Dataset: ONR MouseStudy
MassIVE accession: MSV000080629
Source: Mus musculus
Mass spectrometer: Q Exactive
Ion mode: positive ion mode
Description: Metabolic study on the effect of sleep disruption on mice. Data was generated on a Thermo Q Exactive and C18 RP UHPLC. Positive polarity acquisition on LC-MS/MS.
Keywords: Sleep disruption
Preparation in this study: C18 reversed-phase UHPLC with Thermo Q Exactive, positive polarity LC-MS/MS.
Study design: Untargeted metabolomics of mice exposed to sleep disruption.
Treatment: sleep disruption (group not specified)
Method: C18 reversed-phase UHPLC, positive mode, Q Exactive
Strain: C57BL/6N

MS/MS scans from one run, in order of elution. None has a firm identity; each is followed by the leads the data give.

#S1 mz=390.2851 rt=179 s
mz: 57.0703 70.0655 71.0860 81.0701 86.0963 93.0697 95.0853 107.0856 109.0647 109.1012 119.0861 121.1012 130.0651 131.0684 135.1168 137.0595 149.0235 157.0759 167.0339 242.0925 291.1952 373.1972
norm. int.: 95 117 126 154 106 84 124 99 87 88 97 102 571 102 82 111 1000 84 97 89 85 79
label: [C4H9+] - [C5H11+] [C6H9+] - [C7H9+] [C7H11+] [C8H11+] [C7H9O+] [C8H13+] [C9H11+] - - - [C10H15+] [C8H9O2+] [C8H5O3+] - [C8H7O4+] - [C18H27O3+] -
-> Ion formula probably C20H40NO6+. A better scan would help confirm this.

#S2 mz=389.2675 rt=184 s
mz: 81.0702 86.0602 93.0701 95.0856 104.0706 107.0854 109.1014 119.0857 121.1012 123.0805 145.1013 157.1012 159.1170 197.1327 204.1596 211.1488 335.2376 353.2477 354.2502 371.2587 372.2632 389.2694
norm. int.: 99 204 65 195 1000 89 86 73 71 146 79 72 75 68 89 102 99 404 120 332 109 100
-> The ion is C24H37O4+. Some main peaks are unassigned, so the spectrum may be mixed.

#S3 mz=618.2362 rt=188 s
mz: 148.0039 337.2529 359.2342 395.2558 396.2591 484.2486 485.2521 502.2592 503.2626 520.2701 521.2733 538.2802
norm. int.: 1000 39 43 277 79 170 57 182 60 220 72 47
label: - - - - - - - - - [C26H43NNaO6S+] - [C26H45NNaO7S+]
-> Tentatively 3-Sulfocholyltaurine, CC(CCC(=O)NCCS(=O)(=O)O)C1CCC2C3C(O)CC4CC(OS(=O)(=O)O)CCC4(C)C3CC(O)C12C or a related isomer (C26H45NO10S2, [M+Na]+). Likely class: Steroids and steroid derivatives.
Chance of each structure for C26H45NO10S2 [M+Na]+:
3-Sulfocholyltaurine, CC(CCC(=O)NCCS(=O)(=O)O)C1CCC2C3C(O)CC4CC(OS(=O)(=O)O)CCC4(C)C3CC(O)C12C: 0.14
CC(CCC(=O)NCCS(=O)(=O)O)C1CCC2C3C(OS(=O)(=O)O)CC4CC(O)CCC4(C)C3CC(O)C12C: 0.09
CC(CCC(=O)NCCS(=O)(=O)O)C1CCC2C3C(OS(=O)(=O)O)C(O)C4CC(O)CCC4(C)C3CCC12C: 0.07
none of these: 0.70

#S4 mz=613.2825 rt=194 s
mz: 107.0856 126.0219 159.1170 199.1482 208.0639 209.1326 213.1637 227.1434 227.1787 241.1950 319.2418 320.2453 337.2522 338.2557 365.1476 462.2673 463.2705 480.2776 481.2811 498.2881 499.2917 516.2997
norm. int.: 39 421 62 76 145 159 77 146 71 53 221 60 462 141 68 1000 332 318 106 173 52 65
label: - [C2H8NO3S+] [C12H15+] [C15H19+] [C7H14NO4S+] - [C16H21+] [C16H19O+] [C17H23+] [C18H25+] - - - - [C16H29O5S2+] [C22H40NO9+] - [C22H42NO10+] - - - [C26H46NO7S+]
-> Tentatively 3-Sulfocholyltaurine, CC(CCC(=O)NCCS(=O)(=O)O)C1CCC2C3C(O)CC4CC(OS(=O)(=O)O)CCC4(C)C3CC(O)C12C or a related isomer (C26H45NO10S2, [M+NH4]+). Likely class: Steroids and steroid derivatives.
Chance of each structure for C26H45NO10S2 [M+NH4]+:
3-Sulfocholyltaurine, CC(CCC(=O)NCCS(=O)(=O)O)C1CCC2C3C(O)CC4CC(OS(=O)(=O)O)CCC4(C)C3CC(O)C12C: 0.28
CC(CCC(=O)NCCS(=O)(=O)O)C1CCC2C3C(OS(=O)(=O)O)CC4CC(O)CCC4(C)C3CC(O)C12C: 0.14
CC(CCC(=O)NCCS(=O)(=O)O)C1CCC2C3C(O)CC4CC(O)CCC4(C)C3CC(OS(=O)(=O)O)C12C (in silico): 0.03
none of these: 0.55

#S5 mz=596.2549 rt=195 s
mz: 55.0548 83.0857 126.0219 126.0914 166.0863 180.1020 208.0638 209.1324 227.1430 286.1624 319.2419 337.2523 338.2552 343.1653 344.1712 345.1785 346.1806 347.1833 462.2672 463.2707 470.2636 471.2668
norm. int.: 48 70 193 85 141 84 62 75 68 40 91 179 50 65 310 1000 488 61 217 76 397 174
label: [C4H7+] [C6H11+] [C2H8NO3S+] [C7H12NO+] [C9H12NO2+] [C10H14NO2+] [C7H14NO4S+] [C16H17+] [C16H19O+] [C18H24NS+] [C24H31+] [C24H33O+] - - - - - - [C22H40NO9+] - - -
-> Tentatively 3-Sulfocholyltaurine, CC(CCC(=O)NCCS(=O)(=O)O)C1CCC2C3C(O)CC4CC(OS(=O)(=O)O)CCC4(C)C3CC(O)C12C or a related isomer (C26H45NO10S2, [M+H]+). Likely class: Steroids and steroid derivatives.
Chance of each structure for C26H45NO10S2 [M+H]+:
3-Sulfocholyltaurine, CC(CCC(=O)NCCS(=O)(=O)O)C1CCC2C3C(O)CC4CC(OS(=O)(=O)O)CCC4(C)C3CC(O)C12C: 0.13
CC(CCC(=O)NCCS(=O)(=O)O)C1CCC2C3C(OS(=O)(=O)O)CC4CC(O)CCC4(C)C3CC(O)C12C: 0.06
CC(CCC(=O)NCCS(=O)(=O)O)C1CCC2C3C(OS(=O)(=O)O)C(O)C4CC(O)CCC4(C)C3CCC12C: 0.03
none of these: 0.78

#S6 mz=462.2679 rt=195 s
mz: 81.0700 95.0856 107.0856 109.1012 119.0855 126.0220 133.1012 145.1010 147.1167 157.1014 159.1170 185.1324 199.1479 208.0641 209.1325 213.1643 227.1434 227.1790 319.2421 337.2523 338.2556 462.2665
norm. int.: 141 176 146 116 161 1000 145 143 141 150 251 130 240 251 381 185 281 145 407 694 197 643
label: [C6H9+] [C7H11+] [C8H11+] [C8H13+] [C9H11+] [C2H8NO3S+] - [C11H13+] [C11H15+] [C12H13+] [C12H15+] [C14H17+] [C15H19+] [C7H14NO4S+] [C16H17+] [C16H21+] [C16H19O+] [C17H23+] [C24H31+] [C24H33O+] - [C26H40NO4S+ precursor]
-> Ion formula probably C26H40NO4S+.

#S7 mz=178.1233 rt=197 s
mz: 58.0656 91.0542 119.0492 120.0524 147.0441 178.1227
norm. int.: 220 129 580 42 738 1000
label: [C3H8N+] [C7H7+] [C8H7O+] - - [C11H16NO+ precursor]
-> Likely formula C11H16NO ([M]+, ion C11H16NO+).
Chance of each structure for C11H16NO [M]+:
(2-formylphenyl)methyl-trimethylazanium, C[N+](C)(C)Cc1ccccc1C=O: 0.31
trimethyl(phenacyl)azanium, C[N+](C)(C)CC(=O)c1ccccc1: 0.18
(3-formylphenyl)methyl-trimethylazanium, C[N+](C)(C)Cc1cccc(C=O)c1: 0.11
none of these: 0.40

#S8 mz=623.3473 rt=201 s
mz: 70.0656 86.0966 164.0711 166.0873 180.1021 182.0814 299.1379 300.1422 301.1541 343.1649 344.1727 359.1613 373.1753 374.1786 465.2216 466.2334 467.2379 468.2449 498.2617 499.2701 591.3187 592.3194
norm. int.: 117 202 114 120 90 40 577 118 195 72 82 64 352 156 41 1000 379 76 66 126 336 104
label: [C4H8N+] [C5H12N+] [C9H10NO2+] [C9H12NO2+] [C10H14NO2+] - [C17H19N2O3+] - [C17H21N2O3+] [C19H23N2O4+] - [C19H23N2O5+] [C20H25N2O5+] - - [C26H32N3O5+] - - - [C29H39O7+] [C33H43N4O6+] -
-> Likely formula C34H46N4O7 ([M+H]+, ion C34H47N4O7+). Likely class: Tetrapyrroles and derivatives.

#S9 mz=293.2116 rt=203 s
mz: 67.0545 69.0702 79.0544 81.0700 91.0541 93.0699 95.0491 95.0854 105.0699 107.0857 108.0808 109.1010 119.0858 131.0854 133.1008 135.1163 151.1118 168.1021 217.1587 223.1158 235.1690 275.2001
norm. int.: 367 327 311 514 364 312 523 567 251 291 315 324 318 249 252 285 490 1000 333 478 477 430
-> Losses from the precursor: H2O to 275.2001. Low-mass fragments fit 135.1163 C10H15+, 131.0854 C10H11+, 119.0858 C9H11+, 109.1010 C8H13+, 107.0857 C8H11+, 105.0699 C8H9+, 95.0854 C7H11+, 93.0699 C7H9+, 91.0541 C7H7+, 81.0700 C6H9+, 79.0544 C6H7+, 69.0702 C5H9+, 67.0545 C5H7+.

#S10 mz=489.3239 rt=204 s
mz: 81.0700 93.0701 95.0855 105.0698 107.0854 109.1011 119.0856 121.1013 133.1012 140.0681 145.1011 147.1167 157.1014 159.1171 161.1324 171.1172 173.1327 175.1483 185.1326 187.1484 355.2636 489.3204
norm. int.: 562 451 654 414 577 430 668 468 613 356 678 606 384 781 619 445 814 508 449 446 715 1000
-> Low-mass fragments fit 173.1327 C13H17+, 171.1172 C13H15+, 161.1324 C12H17+, 159.1171 C12H15+, 157.1014 C12H13+, 147.1167 C11H15+, 145.1011 C11H13+, 119.0856 C9H11+, 109.1011 C8H13+, 107.0854 C8H11+, 105.0698 C8H9+, 95.0855 C7H11+, 93.0701 C7H9+, 81.0700 C6H9+.

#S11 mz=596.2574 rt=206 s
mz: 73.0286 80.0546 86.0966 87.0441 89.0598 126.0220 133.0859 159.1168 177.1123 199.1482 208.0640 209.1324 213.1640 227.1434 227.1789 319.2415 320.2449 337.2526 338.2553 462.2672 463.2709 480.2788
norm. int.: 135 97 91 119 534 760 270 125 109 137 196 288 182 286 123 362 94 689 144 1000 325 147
label: [C3H5O2+] - [C5H12N+] [C4H7O2+] [C4H9O2+] [C2H8NO3S+] - [C12H15+] [C8H17O4+] [C15H19+] [C7H14NO4S+] [C16H17+] [C16H21+] [C16H19O+] [C17H23+] [C24H31+] - [C24H33O+] - [C22H40NO9+] - -
-> Tentatively 3-Sulfocholyltaurine, CC(CCC(=O)NCCS(=O)(=O)O)C1CCC2C3C(O)CC4CC(OS(=O)(=O)O)CCC4(C)C3CC(O)C12C or a related isomer (C26H45NO10S2, [M+H]+).
Chance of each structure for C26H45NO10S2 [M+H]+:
3-Sulfocholyltaurine, CC(CCC(=O)NCCS(=O)(=O)O)C1CCC2C3C(O)CC4CC(OS(=O)(=O)O)CCC4(C)C3CC(O)C12C: 0.16
none of these: 0.84

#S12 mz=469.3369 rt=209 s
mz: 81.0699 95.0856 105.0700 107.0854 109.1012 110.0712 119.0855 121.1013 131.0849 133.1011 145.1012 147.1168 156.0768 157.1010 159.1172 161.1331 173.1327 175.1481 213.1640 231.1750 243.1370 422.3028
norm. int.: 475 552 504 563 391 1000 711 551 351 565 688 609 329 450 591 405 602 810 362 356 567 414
label: [C6H9+] [C7H11+] [C8H9+] [C8H11+] [C8H13+] [C5H8N3+] [C9H11+] - [C10H11+] - [C11H13+] [C11H15+] [C6H10N3O2+] [C12H13+] [C12H15+] [C12H17+] [C13H17+] [C13H19+] [C16H21+] [C16H23O+] [C16H19O2+] [C23H40N3O4+]
-> Ion formula probably C24H45N4O5+. Another ion of the same compound would help confirm this.

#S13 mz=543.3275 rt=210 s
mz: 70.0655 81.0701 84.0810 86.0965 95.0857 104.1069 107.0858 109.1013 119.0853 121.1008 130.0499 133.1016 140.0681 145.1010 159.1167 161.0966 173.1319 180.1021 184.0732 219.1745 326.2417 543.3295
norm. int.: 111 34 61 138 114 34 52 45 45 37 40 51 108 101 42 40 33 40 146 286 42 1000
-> Low-mass fragments fit 159.1167 C12H15+, 145.1010 C11H13+, 130.0499 C5H8NO3+, 119.0853 C9H11+, 109.1013 C8H13+, 107.0858 C8H11+, 104.1069 C5H14NO+, 95.0857 C7H11+, 86.0965 C5H12N+, 84.0810 C5H10N+, 81.0701 C6H9+, 70.0655 C4H8N+.

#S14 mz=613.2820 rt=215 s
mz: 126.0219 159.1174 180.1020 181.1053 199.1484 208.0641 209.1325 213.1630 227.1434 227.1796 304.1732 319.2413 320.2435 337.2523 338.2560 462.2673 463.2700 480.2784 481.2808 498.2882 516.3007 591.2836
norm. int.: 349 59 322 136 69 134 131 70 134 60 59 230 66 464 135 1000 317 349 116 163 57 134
label: [C2H8NO3S+] [C12H15+] [C10H14NO2+] - [C15H19+] [C7H14NO4S+] - [C16H21+] [C16H19O+] [C17H23+] [C18H26NOS+] - - - - [C22H40NO9+] - - - - [C26H46NO7S+] -
-> Tentatively 3-Sulfocholyltaurine, CC(CCC(=O)NCCS(=O)(=O)O)C1CCC2C3C(O)CC4CC(OS(=O)(=O)O)CCC4(C)C3CC(O)C12C or a related isomer (C26H45NO10S2, [M+NH4]+). Likely class: Steroids and steroid derivatives.
Chance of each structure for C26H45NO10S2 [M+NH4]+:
3-Sulfocholyltaurine, CC(CCC(=O)NCCS(=O)(=O)O)C1CCC2C3C(O)CC4CC(OS(=O)(=O)O)CCC4(C)C3CC(O)C12C: 0.28
CC(CCC(=O)NCCS(=O)(=O)O)C1CCC2C3C(OS(=O)(=O)O)CC4CC(O)CCC4(C)C3CC(O)C12C: 0.14
CC(CCC(=O)NCCS(=O)(=O)O)C1CCC2C3C(O)CC4CC(O)CCC4(C)C3CC(OS(=O)(=O)O)C12C (in silico): 0.03
none of these: 0.55

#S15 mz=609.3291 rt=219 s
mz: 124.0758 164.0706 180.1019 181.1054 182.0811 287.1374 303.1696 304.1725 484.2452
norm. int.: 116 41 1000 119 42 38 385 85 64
label: [C7H10NO+] [C9H10NO2+] [C10H14NO2+] - [C9H12NO3+] - [C17H23N2O3+] - -
-> Likely formula C33H44N4O7 ([M+H]+, ion C33H45N4O7+). Likely class: Tetrapyrroles and derivatives.
Chance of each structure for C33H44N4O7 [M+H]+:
CCC1=C(C)C(Cc2[nH]c(Cc3[nH]c(CC4NC(=O)C(C)=C4CCO)c(C)c3CCC(=O)O)c(CCC(=O)O)c2C)NC1=O: 0.30
CC=C1C(=O)NC(Cc2[nH]c(Cc3[nH]c(=CC4NC(=O)C(C)C4CC)c(=CO)c3CCC(=O)O)c(CCC(=O)O)c2C)C1C: 0.04
CCC1C(=O)NC(Cc2[nH]c(Cc3[nH]c(C=C4NC(=O)C(C)C4CC)c(C)c3CCC(=O)O)c(CCC(=O)O)c2C)C1=CO: 0.04
none of these: 0.62

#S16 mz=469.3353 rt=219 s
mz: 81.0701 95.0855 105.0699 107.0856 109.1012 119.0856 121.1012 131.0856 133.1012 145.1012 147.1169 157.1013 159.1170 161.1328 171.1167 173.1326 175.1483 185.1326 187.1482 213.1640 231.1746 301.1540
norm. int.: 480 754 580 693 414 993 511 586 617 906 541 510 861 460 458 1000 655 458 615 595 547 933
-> Low-mass fragments fit 173.1326 C13H17+, 171.1167 C13H15+, 161.1328 C12H17+, 159.1170 C12H15+, 157.1013 C12H13+, 147.1169 C11H15+, 145.1012 C11H13+, 131.0856 C10H11+, 119.0856 C9H11+, 109.1012 C8H13+, 107.0856 C8H11+, 105.0699 C8H9+, 95.0855 C7H11+, 81.0701 C6H9+.

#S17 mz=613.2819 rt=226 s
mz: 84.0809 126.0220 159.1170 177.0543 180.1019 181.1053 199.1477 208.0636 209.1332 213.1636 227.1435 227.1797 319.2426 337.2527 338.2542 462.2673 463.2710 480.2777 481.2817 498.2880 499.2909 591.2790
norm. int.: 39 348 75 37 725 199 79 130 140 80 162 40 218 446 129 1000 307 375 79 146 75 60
label: - [C2H8NO3S+] [C12H15+] - [C10H14NO2+] - [C15H19+] [C7H14NO4S+] - [C16H21+] [C16H19O+] [C17H23+] - - - [C22H40NO9+] - [C22H42NO10+] - - - -
-> Tentatively 3-Sulfocholyltaurine, CC(CCC(=O)NCCS(=O)(=O)O)C1CCC2C3C(O)CC4CC(OS(=O)(=O)O)CCC4(C)C3CC(O)C12C or a related isomer (C26H45NO10S2, [M+NH4]+). Likely class: Steroids and steroid derivatives.
Chance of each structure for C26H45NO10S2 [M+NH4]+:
3-Sulfocholyltaurine, CC(CCC(=O)NCCS(=O)(=O)O)C1CCC2C3C(O)CC4CC(OS(=O)(=O)O)CCC4(C)C3CC(O)C12C: 0.13
CC(CCC(=O)NCCS(=O)(=O)O)C1CCC2C3C(OS(=O)(=O)O)CC4CC(O)CCC4(C)C3CC(O)C12C: 0.06
CC(CCC(=O)NCCS(=O)(=O)O)C1CCC2C3C(OS(=O)(=O)O)C(O)C4CC(O)CCC4(C)C3CCC12C: 0.04
none of these: 0.77

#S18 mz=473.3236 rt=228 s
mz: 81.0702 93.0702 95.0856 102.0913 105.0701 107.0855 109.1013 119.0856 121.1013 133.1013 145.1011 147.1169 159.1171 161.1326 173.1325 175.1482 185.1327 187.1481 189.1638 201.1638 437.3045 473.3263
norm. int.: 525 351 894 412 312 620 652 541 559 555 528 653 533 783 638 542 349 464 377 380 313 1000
label: [C6H9+] [C7H9+] [C7H11+] - [C8H9+] [C8H11+] [C8H13+] [C9H11+] - - [C11H13+] [C11H15+] [C12H15+] [C12H17+] [C13H17+] [C13H19+] [C14H17+] [C14H19+] [C14H21+] [C15H21+] [C29H41O3+] [C29H45O5+ precursor]
-> Likely formula C29H44O5 ([M+H]+, ion C29H45O5+).

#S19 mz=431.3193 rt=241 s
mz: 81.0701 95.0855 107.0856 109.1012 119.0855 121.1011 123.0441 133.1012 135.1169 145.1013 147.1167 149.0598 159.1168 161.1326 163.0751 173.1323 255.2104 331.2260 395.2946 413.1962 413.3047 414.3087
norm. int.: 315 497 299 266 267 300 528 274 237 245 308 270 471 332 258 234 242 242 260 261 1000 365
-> Low-mass fragments fit 173.1323 C13H17+, 161.1326 C12H17+, 159.1168 C12H15+, 147.1167 C11H15+, 145.1013 C11H13+, 135.1169 C10H15+, 119.0855 C9H11+, 109.1012 C8H13+, 107.0856 C8H11+, 95.0855 C7H11+, 81.0701 C6H9+.

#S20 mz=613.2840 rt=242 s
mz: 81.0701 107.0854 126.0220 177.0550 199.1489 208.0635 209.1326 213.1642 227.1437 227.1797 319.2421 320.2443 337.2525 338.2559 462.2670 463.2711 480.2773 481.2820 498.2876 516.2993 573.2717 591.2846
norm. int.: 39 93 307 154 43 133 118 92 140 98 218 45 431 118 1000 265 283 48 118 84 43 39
label: - [C8H11+] [C2H8NO3S+] [C10H9O3+] [C15H19+] [C7H14NO4S+] - [C16H21+] [C16H19O+] [C17H23+] - - - - [C22H40NO9+] - [C22H42NO10+] - - [C26H46NO7S+] - -
-> Tentatively 3-Sulfocholyltaurine, CC(CCC(=O)NCCS(=O)(=O)O)C1CCC2C3C(O)CC4CC(OS(=O)(=O)O)CCC4(C)C3CC(O)C12C or a related isomer (C26H45NO10S2, [M+NH4]+). Likely class: Steroids and steroid derivatives.
Chance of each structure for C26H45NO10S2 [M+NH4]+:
3-Sulfocholyltaurine, CC(CCC(=O)NCCS(=O)(=O)O)C1CCC2C3C(O)CC4CC(OS(=O)(=O)O)CCC4(C)C3CC(O)C12C: 0.28
CC(CCC(=O)NCCS(=O)(=O)O)C1CCC2C3C(OS(=O)(=O)O)CC4CC(O)CCC4(C)C3CC(O)C12C: 0.14
CC(CCC(=O)NCCS(=O)(=O)O)C1CCC2C3C(O)CC4CC(O)CCC4(C)C3CC(OS(=O)(=O)O)C12C (in silico): 0.03
none of these: 0.55

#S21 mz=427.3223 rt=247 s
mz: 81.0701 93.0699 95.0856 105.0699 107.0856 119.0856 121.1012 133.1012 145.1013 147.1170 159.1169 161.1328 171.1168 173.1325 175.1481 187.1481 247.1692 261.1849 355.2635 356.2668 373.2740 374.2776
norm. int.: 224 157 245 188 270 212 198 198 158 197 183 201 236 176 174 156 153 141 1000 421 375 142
label: [C6H9+] [C7H9+] [C7H11+] [C8H9+] [C8H11+] [C9H11+] - - [C11H13+] [C11H15+] [C12H15+] [C12H17+] [C13H15+] [C13H17+] [C13H19+] [C14H19+] [C16H23O2+] [C17H25O2+] [C24H35O2+] - [C24H37O3+] -
-> The ion is C28H43O3+. A better scan would help confirm this.

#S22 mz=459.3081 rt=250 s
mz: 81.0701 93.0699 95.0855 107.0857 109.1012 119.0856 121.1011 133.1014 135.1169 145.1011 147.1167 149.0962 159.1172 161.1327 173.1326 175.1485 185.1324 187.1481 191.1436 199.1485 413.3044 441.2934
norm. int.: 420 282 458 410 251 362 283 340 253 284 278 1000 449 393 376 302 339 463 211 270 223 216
label: [C6H9+] [C7H9+] [C7H11+] [C8H11+] [C8H13+] [C9H11+] - - [C10H15+] [C11H13+] [C11H15+] [C10H13O+] [C12H15+] [C12H17+] [C13H17+] [C13H19+] [C14H17+] [C14H19+] [C13H19O+] [C15H19+] [C27H41O3+] -
-> Likely formula C28H42O5 ([M+H]+, ion C28H43O5+). A better scan would help confirm this.
